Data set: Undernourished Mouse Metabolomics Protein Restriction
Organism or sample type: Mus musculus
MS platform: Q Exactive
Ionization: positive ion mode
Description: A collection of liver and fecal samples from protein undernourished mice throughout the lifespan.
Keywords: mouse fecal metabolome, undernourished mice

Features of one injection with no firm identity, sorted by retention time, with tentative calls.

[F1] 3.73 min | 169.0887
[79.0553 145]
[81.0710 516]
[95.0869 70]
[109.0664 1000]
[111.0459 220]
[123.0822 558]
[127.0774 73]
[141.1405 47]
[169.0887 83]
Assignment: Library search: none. Formula: undetermined. Neutral losses: CH2O2 to 123.0822, C2H4O2 to 109.0664. By mass alone: 123.0822 C8H11O+, 109.0664 C7H9O+, 95.0869 C7H11+, 81.0710 C6H9+, 79.0553 C6H7+.

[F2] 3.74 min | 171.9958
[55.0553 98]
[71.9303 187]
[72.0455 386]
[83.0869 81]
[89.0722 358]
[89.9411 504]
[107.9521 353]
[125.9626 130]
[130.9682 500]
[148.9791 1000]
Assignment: Reads as inorganic or metal-containing ion.

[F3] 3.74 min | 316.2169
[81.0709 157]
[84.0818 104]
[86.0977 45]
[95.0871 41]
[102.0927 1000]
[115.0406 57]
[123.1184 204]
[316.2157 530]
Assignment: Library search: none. Formula: undetermined. By mass alone: 123.1184 C9H15+, 102.0927 C5H12NO+, 84.0818 C5H10N+, 81.0709 C6H9+.

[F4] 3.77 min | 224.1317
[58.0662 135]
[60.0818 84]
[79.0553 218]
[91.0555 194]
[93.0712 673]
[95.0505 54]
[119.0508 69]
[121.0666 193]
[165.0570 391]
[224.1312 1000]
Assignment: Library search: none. Ranked ion formulas (unconfirmed): C9H22NO3S+, score 0.56. Assuming C9H22NO3S+: assigned ions: 165.0570 C6H13O3S+, 121.0666 C5H13OS+, 95.0505 C6H7O+, 93.0712 C7H9+, 91.0555 C7H7+, 79.0553 C6H7+, 60.0818 C3H10N+, 58.0662 C3H8N+. Neutral losses: C3H9N to 165.0570.

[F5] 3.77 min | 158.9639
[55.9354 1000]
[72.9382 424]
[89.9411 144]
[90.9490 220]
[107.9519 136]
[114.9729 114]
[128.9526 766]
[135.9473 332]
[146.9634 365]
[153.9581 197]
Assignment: Reads as inorganic or metal-containing ion.

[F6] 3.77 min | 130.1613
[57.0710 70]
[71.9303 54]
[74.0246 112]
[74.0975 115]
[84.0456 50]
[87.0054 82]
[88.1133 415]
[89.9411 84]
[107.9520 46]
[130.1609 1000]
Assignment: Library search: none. Formula: undetermined. Neutral losses: C3H6 to 88.1133, C4H8 to 74.0975. By mass alone: 88.1133 C5H14N+, 74.0975 C4H12N+, 57.0710 C4H9+.

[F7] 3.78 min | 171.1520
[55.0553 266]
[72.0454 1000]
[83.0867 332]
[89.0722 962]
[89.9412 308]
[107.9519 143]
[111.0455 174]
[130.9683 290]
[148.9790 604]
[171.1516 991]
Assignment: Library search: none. Formula: undetermined. By mass alone: 89.0722 C3H9N2O+, 83.0867 C6H11+, 72.0454 C3H6NO+, 55.0553 C4H7+.

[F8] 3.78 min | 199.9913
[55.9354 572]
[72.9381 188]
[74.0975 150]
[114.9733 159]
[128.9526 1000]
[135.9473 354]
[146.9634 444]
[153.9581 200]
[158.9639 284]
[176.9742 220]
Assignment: Reads as inorganic or metal-containing ion.

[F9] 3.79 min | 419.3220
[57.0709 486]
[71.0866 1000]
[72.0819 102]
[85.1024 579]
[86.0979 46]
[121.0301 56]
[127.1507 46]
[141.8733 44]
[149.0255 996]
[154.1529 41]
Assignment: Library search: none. Formula: undetermined. By mass alone: 85.1024 C6H13+, 72.0819 C4H10N+, 71.0866 C5H11+, 57.0709 C4H9+.

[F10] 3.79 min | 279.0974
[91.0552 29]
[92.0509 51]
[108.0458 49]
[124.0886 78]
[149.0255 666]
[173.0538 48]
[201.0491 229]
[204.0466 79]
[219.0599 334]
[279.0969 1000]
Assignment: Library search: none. Formula: undetermined. Neutral losses: C6H6 to 201.0491. By mass alone: 173.0538 C6H9N2O4+.

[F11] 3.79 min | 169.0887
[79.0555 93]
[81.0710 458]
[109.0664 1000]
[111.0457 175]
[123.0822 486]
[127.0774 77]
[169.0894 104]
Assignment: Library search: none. Formula: undetermined. Neutral losses: CH2O2 to 123.0822, C2H4O2 to 109.0664. By mass alone: 123.0822 C8H11O+, 111.0457 C6H7O2+, 109.0664 C7H9O+, 81.0710 C6H9+, 79.0555 C6H7+.

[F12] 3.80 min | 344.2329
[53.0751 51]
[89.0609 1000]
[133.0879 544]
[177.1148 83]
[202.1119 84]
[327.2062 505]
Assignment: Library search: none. Formula: undetermined. Neutral losses: NH3 to 327.2062. By mass alone: 89.0609 C4H9O2+.

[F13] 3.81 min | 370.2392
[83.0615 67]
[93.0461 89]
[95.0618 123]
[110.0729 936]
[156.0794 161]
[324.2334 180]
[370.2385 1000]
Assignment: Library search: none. Formula: undetermined. Neutral losses: CH2O2 to 324.2334. By mass alone: 95.0618 C5H7N2+, 83.0615 C4H7N2+.

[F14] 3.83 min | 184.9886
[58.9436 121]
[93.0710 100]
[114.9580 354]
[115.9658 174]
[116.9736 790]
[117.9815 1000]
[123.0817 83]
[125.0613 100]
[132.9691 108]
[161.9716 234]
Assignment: Reads as inorganic or metal-containing ion.

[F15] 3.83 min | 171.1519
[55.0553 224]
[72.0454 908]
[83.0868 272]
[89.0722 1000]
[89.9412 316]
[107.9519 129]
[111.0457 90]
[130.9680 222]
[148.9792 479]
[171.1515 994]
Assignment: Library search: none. Formula: undetermined. By mass alone: 89.0722 C3H9N2O+, 83.0868 C6H11+, 72.0454 C3H6NO+, 55.0553 C4H7+.

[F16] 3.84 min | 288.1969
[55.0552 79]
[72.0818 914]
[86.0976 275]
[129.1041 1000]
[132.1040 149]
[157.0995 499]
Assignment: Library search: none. Formula: undetermined. By mass alone: 86.0976 C5H12N+, 72.0818 C4H10N+, 55.0552 C4H7+.

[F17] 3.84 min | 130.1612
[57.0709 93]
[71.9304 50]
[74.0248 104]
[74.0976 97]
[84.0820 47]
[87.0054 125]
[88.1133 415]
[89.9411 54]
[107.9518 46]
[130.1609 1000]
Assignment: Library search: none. Formula: undetermined. Neutral losses: C3H6 to 88.1133, C4H8 to 74.0976. By mass alone: 88.1133 C5H14N+, 74.0976 C4H12N+, 57.0709 C4H9+.

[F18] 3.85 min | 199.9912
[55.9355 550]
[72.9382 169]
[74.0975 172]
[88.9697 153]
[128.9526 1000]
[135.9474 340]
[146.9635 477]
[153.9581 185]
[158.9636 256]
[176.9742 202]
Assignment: Reads as inorganic or metal-containing ion.

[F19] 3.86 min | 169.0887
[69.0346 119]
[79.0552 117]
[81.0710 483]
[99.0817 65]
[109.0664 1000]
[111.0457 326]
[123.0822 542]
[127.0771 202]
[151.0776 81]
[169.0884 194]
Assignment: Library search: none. Formula: undetermined. Neutral losses: C2H2O to 127.0771, CH2O2 to 123.0822, C2H4O2 to 109.0664. By mass alone: 127.0771 C7H11O2+, 123.0822 C8H11O+, 111.0457 C6H7O2+, 109.0664 C7H9O+, 81.0710 C6H9+, 79.0552 C6H7+.

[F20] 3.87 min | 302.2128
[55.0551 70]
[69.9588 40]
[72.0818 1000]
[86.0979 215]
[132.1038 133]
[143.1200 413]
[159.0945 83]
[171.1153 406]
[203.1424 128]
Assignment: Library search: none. Formula: undetermined. By mass alone: 86.0979 C5H12N+, 72.0818 C4H10N+, 55.0551 C4H7+.

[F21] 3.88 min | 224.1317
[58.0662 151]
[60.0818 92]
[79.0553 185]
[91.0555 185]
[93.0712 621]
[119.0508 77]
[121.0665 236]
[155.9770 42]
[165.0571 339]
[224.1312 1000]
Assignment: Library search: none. Ranked ion formulas (unconfirmed): C9H22NO3S+, score 0.54. Assuming C9H22NO3S+: fragments: 165.0571 C6H13O3S+, 93.0712 C7H9+, 91.0555 C7H7+, 79.0553 C6H7+, 60.0818 C3H10N+, 58.0662 C3H8N+. Neutral losses: C3H9N to 165.0571.

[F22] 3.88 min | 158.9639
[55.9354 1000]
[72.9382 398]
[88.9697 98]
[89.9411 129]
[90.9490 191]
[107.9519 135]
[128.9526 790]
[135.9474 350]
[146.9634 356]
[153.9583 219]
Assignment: Reads as inorganic or metal-containing ion.

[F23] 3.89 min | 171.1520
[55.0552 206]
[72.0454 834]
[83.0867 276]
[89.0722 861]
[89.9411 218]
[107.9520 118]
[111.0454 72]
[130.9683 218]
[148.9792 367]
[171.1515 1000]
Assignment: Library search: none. Formula: undetermined. By mass alone: 89.0722 C3H9N2O+, 83.0867 C6H11+, 72.0454 C3H6NO+, 55.0552 C4H7+.

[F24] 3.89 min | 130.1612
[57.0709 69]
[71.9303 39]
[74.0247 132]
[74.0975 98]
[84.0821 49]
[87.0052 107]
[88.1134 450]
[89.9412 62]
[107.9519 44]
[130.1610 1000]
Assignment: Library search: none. Formula: undetermined. Neutral losses: C3H6 to 88.1134, C4H8 to 74.0975. By mass alone: 88.1134 C5H14N+, 74.0975 C4H12N+, 57.0709 C4H9+.

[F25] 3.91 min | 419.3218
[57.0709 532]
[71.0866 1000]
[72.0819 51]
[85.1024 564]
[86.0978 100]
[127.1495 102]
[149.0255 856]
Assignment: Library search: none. Formula: undetermined. By mass alone: 127.1495 C9H19+, 86.0978 C5H12N+, 85.1024 C6H13+, 72.0819 C4H10N+, 71.0866 C5H11+, 57.0709 C4H9+.

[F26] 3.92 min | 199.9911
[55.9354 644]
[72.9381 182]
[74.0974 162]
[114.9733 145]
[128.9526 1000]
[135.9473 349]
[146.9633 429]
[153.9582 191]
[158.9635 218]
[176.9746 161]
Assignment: Reads as inorganic or metal-containing ion.

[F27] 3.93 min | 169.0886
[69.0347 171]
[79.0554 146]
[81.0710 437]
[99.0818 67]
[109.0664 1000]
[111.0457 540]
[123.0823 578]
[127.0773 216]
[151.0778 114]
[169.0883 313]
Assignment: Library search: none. Formula: undetermined. Neutral losses: H2O to 151.0778, C2H2O to 127.0773, CH2O2 to 123.0823, C2H4O2 to 109.0664. By mass alone: 111.0457 C6H7O2+, 109.0664 C7H9O+, 81.0710 C6H9+, 79.0554 C6H7+.

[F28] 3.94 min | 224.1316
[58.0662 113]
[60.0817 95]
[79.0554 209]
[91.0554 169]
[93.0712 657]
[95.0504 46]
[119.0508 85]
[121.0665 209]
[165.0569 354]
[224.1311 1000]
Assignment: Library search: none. Ranked ion formulas (unconfirmed): C9H22NO3S+, score 0.71. Assuming C9H22NO3S+: peaks explained: 165.0569 C6H13O3S+, 95.0504 C6H7O+, 93.0712 C7H9+, 91.0554 C7H7+, 79.0554 C6H7+, 60.0817 C3H10N+, 58.0662 C3H8N+. Neutral losses: C3H9N to 165.0569.

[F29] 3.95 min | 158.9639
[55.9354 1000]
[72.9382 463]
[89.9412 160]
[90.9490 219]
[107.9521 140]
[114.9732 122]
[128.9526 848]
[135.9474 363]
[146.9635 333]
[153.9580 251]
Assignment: Reads as inorganic or metal-containing ion.

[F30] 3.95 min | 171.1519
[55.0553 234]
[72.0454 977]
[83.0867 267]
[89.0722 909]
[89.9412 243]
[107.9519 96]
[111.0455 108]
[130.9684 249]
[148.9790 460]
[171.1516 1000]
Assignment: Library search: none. Formula: undetermined. By mass alone: 89.0722 C3H9N2O+, 83.0867 C6H11+, 72.0454 C3H6NO+, 55.0553 C4H7+.
